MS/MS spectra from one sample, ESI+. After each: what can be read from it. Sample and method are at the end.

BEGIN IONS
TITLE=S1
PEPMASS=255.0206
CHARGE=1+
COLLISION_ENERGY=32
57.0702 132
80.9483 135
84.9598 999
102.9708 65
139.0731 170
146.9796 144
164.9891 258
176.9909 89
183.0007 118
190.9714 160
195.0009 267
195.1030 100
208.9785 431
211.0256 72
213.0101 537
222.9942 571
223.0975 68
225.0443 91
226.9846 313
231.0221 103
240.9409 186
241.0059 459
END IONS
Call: Likely calcium adduct ion: CaC6H15O6S+. (p = 0.57) The spectrum may be mixed. RT 13.9 min.

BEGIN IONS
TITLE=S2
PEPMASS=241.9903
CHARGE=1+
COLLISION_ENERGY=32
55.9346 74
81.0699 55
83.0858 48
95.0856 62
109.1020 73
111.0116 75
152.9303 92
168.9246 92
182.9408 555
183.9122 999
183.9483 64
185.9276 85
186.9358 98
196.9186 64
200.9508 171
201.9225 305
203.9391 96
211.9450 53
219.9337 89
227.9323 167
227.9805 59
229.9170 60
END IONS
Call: Likely inorganic or metal-containing ion. (p = 0.80) The spectrum may be mixed. RT 13.9 min.

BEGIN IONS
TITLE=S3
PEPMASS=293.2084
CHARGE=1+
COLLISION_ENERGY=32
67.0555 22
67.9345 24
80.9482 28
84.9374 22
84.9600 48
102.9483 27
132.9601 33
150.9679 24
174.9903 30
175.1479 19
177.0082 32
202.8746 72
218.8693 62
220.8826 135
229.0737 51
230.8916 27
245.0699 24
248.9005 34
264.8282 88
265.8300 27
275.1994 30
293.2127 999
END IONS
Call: Likely inorganic or metal-containing ion. (p = 0.80) The spectrum may be mixed. RT 13.9 min.

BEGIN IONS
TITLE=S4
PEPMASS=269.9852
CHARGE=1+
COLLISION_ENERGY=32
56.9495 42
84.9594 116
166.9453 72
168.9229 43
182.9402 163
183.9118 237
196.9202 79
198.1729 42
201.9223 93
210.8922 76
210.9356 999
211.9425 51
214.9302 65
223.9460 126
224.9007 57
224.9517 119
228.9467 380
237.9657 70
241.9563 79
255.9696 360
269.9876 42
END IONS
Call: Likely inorganic or metal-containing ion. (p = 0.80). RT 13.9 min.

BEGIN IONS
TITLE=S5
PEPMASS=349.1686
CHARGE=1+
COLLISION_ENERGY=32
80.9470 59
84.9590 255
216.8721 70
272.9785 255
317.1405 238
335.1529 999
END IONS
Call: Ranked ion formulas (unconfirmed): C19H26ClN2O2+ (33% of fragment height). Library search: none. The spectrum may be mixed. RT 13.9 min.

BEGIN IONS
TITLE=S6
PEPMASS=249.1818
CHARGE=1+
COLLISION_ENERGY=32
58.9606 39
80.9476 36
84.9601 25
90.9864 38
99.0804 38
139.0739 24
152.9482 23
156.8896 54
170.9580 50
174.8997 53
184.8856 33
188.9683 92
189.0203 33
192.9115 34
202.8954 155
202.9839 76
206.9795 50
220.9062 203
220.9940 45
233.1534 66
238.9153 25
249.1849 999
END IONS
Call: Likely inorganic or metal-containing ion. (p = 0.80) The spectrum may be mixed. RT 13.9 min.

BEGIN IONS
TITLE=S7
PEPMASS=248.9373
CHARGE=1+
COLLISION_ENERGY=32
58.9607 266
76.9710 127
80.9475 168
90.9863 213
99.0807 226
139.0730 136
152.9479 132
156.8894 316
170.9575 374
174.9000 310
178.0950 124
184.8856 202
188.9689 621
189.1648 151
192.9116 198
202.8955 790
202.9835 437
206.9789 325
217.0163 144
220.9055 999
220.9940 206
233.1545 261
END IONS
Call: Likely inorganic or metal-containing ion. (p = 0.80) The spectrum may be mixed. RT 13.9 min.

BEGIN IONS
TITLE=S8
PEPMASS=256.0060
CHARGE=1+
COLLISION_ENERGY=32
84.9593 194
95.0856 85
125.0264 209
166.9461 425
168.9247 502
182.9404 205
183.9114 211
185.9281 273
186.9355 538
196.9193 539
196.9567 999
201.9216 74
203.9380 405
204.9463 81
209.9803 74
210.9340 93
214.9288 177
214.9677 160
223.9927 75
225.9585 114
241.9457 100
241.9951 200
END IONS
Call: Likely inorganic or metal-containing ion. (p = 0.80). RT 13.9 min.

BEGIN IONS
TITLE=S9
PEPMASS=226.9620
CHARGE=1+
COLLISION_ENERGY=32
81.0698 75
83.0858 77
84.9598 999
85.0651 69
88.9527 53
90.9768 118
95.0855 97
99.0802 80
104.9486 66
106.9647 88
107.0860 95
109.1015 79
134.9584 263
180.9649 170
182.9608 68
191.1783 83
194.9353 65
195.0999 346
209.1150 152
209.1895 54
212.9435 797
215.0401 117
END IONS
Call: Formula: undetermined. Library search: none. The spectrum may be mixed. RT 13.9 min.

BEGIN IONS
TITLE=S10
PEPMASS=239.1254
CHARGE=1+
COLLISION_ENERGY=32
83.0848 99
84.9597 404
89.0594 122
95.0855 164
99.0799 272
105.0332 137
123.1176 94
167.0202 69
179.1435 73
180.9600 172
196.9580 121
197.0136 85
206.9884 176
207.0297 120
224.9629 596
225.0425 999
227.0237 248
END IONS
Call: Likely metal adduct ion. (p = 0.93) The spectrum may be mixed. RT 13.9 min.

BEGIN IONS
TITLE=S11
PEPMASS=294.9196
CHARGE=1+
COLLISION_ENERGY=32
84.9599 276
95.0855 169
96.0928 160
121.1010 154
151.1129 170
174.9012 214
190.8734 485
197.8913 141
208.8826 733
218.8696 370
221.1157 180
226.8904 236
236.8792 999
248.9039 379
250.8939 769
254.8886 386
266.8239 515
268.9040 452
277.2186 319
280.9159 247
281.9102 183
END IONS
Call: Likely inorganic or metal-containing ion. (p = 0.80) The spectrum may be mixed. RT 13.9 min.

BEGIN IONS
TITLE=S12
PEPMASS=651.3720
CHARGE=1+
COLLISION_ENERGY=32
80.8859 59
163.8572 55
475.3397 999 C27H48NaO5+
651.3644 306 precursor
END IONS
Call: Best ion formula, uncertain: C33H56NaO11+. (p = 0.65). RT 13.9 min.

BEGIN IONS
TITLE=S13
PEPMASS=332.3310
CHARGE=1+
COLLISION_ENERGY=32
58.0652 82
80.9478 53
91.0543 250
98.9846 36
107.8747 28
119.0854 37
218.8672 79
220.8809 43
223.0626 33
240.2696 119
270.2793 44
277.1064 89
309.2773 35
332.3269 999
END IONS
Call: Fragments with one fitting formula: 119.0854 C9H11+, 91.0543 C7H7+, 58.0652 C3H8N+. Commonly read as 91.0543 (benzyl or tropylium), though other structures fit. Formula: undetermined. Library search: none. The spectrum may be mixed. RT 13.9 min.

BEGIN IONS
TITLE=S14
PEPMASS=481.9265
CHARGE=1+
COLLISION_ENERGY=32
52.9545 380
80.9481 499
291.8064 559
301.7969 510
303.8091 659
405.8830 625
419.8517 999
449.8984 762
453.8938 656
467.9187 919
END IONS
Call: Likely inorganic or metal-containing ion. (p = 0.80). RT 13.9 min.

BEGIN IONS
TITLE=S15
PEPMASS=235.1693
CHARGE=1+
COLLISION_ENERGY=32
57.0702 93 C4H9+ from *C(C)(C)C
123.0442 10 C7H7O2+
179.1068 180 C11H15O2+ from *c1cc(C=O)cc(C(C)(C)C)c1O
206.9265 9
235.1693 999 precursor
END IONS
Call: Likely 3,5-Ditert-butyl-4-hydroxybenzaldehyde, CC(C)(C)c1cc(C=O)cc(C(C)(C)C)c1O (C15H22O2, [M+H]+). (p = 0.88). RT 13.9 min.
Ranked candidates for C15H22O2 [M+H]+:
3,5-Ditert-butyl-4-hydroxybenzaldehyde, CC(C)(C)c1cc(C=O)cc(C(C)(C)C)c1O: 88%
3,5-Di-tert-butylsalicylaldehyde, CC(C)(C)c1cc(C=O)c(O)c(C(C)(C)C)c1: 6%
something else: 6%

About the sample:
Source: Homo sapiens
Instrument: Thermo Q Exactive HF-X Orbitrap
Material: NIST SRM 1950 blood plasma
Run type: standard
This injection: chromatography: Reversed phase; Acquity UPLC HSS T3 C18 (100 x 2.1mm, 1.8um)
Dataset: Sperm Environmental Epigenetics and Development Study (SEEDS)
